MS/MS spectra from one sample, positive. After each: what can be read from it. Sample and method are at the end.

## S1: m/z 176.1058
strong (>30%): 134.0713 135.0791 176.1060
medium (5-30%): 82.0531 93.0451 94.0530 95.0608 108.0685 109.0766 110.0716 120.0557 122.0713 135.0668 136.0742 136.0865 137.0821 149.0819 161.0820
Fragments with one fitting formula: 136.0865 C7H10N3+, 134.0713 C7H8N3+, 122.0713 C6H8N3+, 120.0557 C6H6N3+, 110.0716 C5H8N3+, 109.0766 C6H9N2+. No confident formula. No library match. tR 5.9 min.

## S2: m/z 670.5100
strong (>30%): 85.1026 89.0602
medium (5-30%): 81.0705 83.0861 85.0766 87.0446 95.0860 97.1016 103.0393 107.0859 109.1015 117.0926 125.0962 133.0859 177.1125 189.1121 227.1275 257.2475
C34H72NO11+; most likely C34H68O11 as [M+NH4]+. No structure assigned. A better scan would help confirm this. Estimated probability 0.87. tR 5.9 min.
Fragment ions: 81.0705 C6H9+ | 83.0861 C6H11+ | 87.0446 C4H7O2+ | 89.0602 C4H9O2+ | 95.0860 C7H11+ | 97.1016 C7H13+ | 103.0393 C4H7O3+ | 107.0859 C8H11+ | 109.1015 C8H13+ | 177.1125 C8H17O4+ | 189.1121 C9H17O4+ | 227.1275 C12H19O4+ | 257.2475 C16H33O2+
Possible structures for C34H68O11 [M+NH4]+ (probability): CCCCCCCCCCCCCCCCOCCOCCOCCOCCOCCOCCOCCOCCOCC(=O)O: 47% | not listed: 53%

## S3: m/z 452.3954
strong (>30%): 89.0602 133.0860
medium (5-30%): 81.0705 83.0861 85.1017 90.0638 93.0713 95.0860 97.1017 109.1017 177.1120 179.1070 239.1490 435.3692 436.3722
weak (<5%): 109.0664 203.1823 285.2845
[M+NH4]+ of C24H50O6; a weak lead is CCCCCCCCCCCCCCOCCOCCOCCOCCOCCO or something close to it. Likely class: Organooxygen compounds. Estimated probability 0.53. tR 6.0 min.
Fragment ions: 81.0705 C6H9+ | 83.0861 C6H11+ | 85.1017 C6H13+ | 95.0860 C7H11+ | 97.1017 C7H13+ | 109.1017 C8H13+ | 179.1070 C11H15O2+ | 239.1490 C10H23O6+ | 435.3692 C24H51O6+ (loss of NH3)
Possible structures for C24H50O6 [M+NH4]+ (probability): CCCCCCCCCCCCCCOCCOCCOCCOCCOCCO: 53% | not listed: 47%

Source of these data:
Listed for the study as a whole: Homo sapiens, environmental samples
Instrument: Orbitrap (Q-Exactive)
Preparation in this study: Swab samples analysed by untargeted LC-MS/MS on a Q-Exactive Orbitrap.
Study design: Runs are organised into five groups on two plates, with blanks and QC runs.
Material: swab
Accession: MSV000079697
